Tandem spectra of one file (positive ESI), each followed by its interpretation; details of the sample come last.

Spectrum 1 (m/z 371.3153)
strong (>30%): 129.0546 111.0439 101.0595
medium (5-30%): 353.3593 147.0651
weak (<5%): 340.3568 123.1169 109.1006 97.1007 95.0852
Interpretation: [M+H]+ of C22H42O4; best candidate, uncertain: Di(2-ethylhexyl) adipate, CCCCC(CC)COC(=O)CCCCC(=O)OCC(CC)CCCC. Likely class: Fatty Acyls. Confidence 0.65. Retention time: 32.7 min.
Ranked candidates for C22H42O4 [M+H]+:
- Di(2-ethylhexyl) adipate, CCCCC(CC)COC(=O)CCCCC(=O)OCC(CC)CCCC 0.65
- Dioctyl adipate, CCCCCCCCOC(=O)CCCCC(=O)OCCCCCCCC 0.11
- something else 0.24

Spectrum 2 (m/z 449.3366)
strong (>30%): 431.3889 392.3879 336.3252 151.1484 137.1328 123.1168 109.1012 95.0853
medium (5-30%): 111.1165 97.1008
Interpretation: Low-mass fragments fit 151.1484 C11H19+, 137.1328 C10H17+, 123.1168 C9H15+, 109.1012 C8H13+, 95.0853 C7H11+. Formula candidates: C26H45N2O4+ (score 0.46, explains 74%). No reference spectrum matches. Retention time: 33.4 min.

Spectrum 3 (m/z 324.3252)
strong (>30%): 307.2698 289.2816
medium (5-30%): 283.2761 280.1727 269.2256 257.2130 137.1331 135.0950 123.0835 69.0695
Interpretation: Best ion formula, uncertain: C21H42NO+. A better scan would help confirm this. Much of the strong signal is not assigned to this ion. Retention time: 33.5 min.

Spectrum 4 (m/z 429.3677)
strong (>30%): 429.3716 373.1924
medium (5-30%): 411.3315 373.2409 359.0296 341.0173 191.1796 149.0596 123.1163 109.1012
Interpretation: Best ion formula, uncertain: C27H50NaO2+. This ion alone may not settle the call. Retention time: 34.1 min.

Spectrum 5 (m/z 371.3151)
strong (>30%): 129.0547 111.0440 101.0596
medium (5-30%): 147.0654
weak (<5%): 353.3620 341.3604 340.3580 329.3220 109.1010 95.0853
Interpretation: [M+H]+ of C22H42O4; best candidate, uncertain: Di(2-ethylhexyl) adipate, CCCCC(CC)COC(=O)CCCCC(=O)OCC(CC)CCCC. Likely class: Fatty Acyls. Confidence 0.66. Retention time: 31.1 min.
Ranked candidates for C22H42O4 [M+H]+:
- Di(2-ethylhexyl) adipate, CCCCC(CC)COC(=O)CCCCC(=O)OCC(CC)CCCC 0.66
- Dioctyl adipate, CCCCCCCCOC(=O)CCCCC(=O)OCCCCCCCC 0.11
- something else 0.23

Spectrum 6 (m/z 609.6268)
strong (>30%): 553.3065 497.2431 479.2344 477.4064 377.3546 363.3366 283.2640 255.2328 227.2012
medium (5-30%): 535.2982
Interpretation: No confident formula. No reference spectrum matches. Retention time: 32.9 min.

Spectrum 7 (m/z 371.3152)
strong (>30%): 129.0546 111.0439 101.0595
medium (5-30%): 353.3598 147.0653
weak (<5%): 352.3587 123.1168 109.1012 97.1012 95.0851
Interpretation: [M+H]+ of C22H42O4; best candidate, uncertain: Di(2-ethylhexyl) adipate, CCCCC(CC)COC(=O)CCCCC(=O)OCC(CC)CCCC. Likely class: Fatty Acyls. Confidence 0.65. Retention time: 33.7 min.
Ranked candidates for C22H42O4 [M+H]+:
- Di(2-ethylhexyl) adipate, CCCCC(CC)COC(=O)CCCCC(=O)OCC(CC)CCCC 0.65
- Dioctyl adipate, CCCCCCCCOC(=O)CCCCC(=O)OCCCCCCCC 0.11
- something else 0.24

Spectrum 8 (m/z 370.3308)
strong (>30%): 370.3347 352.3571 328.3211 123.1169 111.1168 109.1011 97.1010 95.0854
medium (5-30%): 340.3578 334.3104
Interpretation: Losses from the precursor: 2 H2O to 334.3104, C2H2O to 328.3211. Low-mass fragments fit 123.1169 C9H15+, 111.1168 C8H15+, 109.1011 C8H13+, 97.1010 C7H13+, 95.0854 C7H11+. No confident formula. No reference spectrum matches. Retention time: 32.7 min.

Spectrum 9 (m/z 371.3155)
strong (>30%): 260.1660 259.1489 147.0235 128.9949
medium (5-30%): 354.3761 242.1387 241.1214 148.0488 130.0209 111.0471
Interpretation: Composition C22H43O4+; not identified further. A better scan would help confirm this. Much of the strong signal is not assigned to this ion. Retention time: 32.4 min.

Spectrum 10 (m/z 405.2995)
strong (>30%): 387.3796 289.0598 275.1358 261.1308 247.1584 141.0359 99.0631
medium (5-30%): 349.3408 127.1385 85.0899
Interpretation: Composition C25H41O4+; not identified further. A better scan would help confirm this. Much of the strong signal is not assigned to this ion. Retention time: 32.4 min.

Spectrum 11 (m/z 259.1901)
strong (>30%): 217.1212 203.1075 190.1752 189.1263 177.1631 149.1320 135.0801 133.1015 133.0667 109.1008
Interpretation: Ion C14H27O4+, likely [M+H]+ of C14H26O4; structure open. Confidence 0.74. Retention time: 34.3 min.
Ranked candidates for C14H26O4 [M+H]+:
- Tetradecanedioic acid, O=C(O)CCCCCCCCCCCCC(=O)O 0.37
- something else 0.63

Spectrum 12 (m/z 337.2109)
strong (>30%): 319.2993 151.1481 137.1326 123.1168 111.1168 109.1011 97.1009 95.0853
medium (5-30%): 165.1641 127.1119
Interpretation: Best ion formula, uncertain: C18H29N2O4+. This spectrum alone may not be enough to confirm it. Confidence 0.51. Retention time: 34.0 min.

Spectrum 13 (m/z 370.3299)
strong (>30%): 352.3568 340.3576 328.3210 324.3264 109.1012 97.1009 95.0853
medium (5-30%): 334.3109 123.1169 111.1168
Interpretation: Losses from the precursor: C2H2O to 328.3210. Ion C22H44NO3+, likely [M+H]+ of C22H43NO3; structure open. Confidence 0.81. Retention time: 31.6 min.

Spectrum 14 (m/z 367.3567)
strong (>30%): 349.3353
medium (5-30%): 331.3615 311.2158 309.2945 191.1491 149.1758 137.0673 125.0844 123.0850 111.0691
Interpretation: Best ion formula, uncertain: C24H47O2+. Much of the strong signal is not assigned to this ion. Retention time: 33.9 min.

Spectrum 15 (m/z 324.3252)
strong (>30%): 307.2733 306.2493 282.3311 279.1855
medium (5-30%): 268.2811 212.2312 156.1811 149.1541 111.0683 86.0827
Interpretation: Best ion formula, uncertain: C21H42NO+. A better scan would help confirm this. Much of the strong signal is not assigned to this ion. Retention time: 33.6 min.

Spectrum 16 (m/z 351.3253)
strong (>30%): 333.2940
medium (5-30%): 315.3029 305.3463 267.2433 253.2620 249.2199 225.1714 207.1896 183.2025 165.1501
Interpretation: Composition C23H43O2+; not identified further. A better scan would help confirm this. Much of the strong signal is not assigned to this ion. Retention time: 33.1 min.

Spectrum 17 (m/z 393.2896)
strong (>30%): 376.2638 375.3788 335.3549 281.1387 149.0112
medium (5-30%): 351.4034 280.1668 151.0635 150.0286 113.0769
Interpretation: Losses from the precursor: NH3 to 376.2638. Best ion formula, uncertain: C26H37N2O+. Much of the strong signal is not assigned to this ion. Retention time: 33.3 min.

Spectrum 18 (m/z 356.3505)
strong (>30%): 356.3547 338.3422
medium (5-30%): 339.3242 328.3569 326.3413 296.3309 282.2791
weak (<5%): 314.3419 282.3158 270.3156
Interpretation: Losses from the precursor: NH3 to 339.3242, CO to 328.3569, CH2O to 326.3413, C2H4O2 to 296.3309. Formula candidates: C22H46NO2+ (score 0.88, explains 77%). The first would be C22H45NO2 as [M+H]+. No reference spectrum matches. Retention time: 33.0 min.

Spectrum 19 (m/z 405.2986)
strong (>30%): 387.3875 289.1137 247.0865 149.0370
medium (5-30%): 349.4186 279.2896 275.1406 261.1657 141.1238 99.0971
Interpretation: Composition C25H41O4+; not identified further. A better scan would help confirm this. Much of the strong signal is not assigned to this ion. Retention time: 33.5 min.

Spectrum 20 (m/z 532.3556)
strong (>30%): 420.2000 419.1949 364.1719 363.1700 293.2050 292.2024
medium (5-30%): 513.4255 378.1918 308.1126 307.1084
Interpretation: No confident formula. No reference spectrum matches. Retention time: 32.3 min.

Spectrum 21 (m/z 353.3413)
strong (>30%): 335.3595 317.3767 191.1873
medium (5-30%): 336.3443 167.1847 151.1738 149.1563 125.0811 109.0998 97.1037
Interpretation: Composition C23H45O2+; not identified further. A better scan would help confirm this. Much of the strong signal is not assigned to this ion. Retention time: 33.2 min.

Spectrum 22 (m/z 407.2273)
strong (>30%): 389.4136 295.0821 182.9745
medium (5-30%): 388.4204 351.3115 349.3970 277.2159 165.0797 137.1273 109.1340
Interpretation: Best ion formula, uncertain: C20H39O4S2+. A better scan would help confirm this. Much of the strong signal is not assigned to this ion. Retention time: 31.8 min.

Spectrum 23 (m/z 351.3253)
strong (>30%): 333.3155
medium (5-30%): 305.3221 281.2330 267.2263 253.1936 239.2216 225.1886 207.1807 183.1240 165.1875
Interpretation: Losses from the precursor: H2O to 333.3155. Ion C23H43O2+, likely [M+H]+ of C23H42O2; structure open. Confidence 0.79. Retention time: 32.0 min.

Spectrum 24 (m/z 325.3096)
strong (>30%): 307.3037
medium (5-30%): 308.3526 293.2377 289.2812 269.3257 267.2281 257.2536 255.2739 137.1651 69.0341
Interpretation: Best ion formula, uncertain: C21H41O2+. A better scan would help confirm this. Retention time: 32.1 min.

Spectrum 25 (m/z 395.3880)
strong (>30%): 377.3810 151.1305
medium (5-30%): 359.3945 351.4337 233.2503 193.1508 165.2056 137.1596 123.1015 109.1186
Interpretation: Composition C26H51O2+; not identified further. A better scan would help confirm this. Much of the strong signal is not assigned to this ion. Retention time: 32.1 min.

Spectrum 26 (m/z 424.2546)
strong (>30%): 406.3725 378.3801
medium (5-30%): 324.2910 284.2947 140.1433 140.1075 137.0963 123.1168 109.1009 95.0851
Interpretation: Low-mass fragments fit 140.1433 C9H18N+, 140.1075 C8H14NO+, 123.1168 C9H15+, 109.1009 C8H13+, 95.0851 C7H11+. No confident formula. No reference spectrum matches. Retention time: 32.5 min.

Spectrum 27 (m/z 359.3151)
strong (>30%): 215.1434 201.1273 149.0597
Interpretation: Best ion formula, uncertain: C21H43O4+. Retention time: 31.2 min.

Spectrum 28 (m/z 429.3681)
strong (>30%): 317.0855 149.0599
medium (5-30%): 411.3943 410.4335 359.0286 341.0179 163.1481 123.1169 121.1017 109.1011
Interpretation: Low-mass fragments fit 163.1481 C12H19+, 123.1169 C9H15+, 121.1017 C9H13+, 109.1011 C8H13+. No confident formula. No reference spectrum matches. Retention time: 31.4 min.

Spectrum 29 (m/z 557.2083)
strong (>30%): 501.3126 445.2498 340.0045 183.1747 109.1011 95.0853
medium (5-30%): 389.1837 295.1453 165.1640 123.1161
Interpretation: Low-mass fragments fit 165.1640 C12H21+, 123.1161 C9H15+, 109.1011 C8H13+, 95.0853 C7H11+. No confident formula. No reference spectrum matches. Retention time: 32.5 min.

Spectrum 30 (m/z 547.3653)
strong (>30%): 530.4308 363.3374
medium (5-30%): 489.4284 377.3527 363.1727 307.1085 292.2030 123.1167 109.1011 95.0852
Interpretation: Low-mass fragments fit 123.1167 C9H15+, 109.1011 C8H13+, 95.0852 C7H11+. No confident formula. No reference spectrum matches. Retention time: 32.0 min.

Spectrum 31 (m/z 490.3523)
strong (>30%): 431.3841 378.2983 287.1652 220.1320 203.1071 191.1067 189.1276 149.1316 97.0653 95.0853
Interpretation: Best ion formula, uncertain: C29H48NO5+. Confidence 0.64. Retention time: 32.7 min.

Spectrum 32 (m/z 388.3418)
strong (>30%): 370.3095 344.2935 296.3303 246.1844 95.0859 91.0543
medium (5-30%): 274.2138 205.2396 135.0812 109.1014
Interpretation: Best ion formula, uncertain: C22H46NO4+. Confidence 0.64. Retention time: 31.2 min.

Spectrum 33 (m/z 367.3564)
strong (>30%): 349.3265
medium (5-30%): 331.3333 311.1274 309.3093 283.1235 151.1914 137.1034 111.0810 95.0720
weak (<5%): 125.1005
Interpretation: Best ion formula, uncertain: C24H47O2+. Much of the strong signal is not assigned to this ion. Retention time: 32.7 min.

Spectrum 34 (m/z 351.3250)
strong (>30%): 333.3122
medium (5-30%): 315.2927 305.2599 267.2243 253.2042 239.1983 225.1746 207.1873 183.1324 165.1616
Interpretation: Composition C23H43O2+; not identified further. A better scan would help confirm this. Retention time: 34.1 min.

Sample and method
Organism or sample type: Homo sapiens
Acquired on: LTQ Orbitrap Velos
Extract: MPLEx chloroform phase (lipids)
Treatment: icMERS-CoV infection
Material: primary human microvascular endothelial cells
Time: 36 h
Method: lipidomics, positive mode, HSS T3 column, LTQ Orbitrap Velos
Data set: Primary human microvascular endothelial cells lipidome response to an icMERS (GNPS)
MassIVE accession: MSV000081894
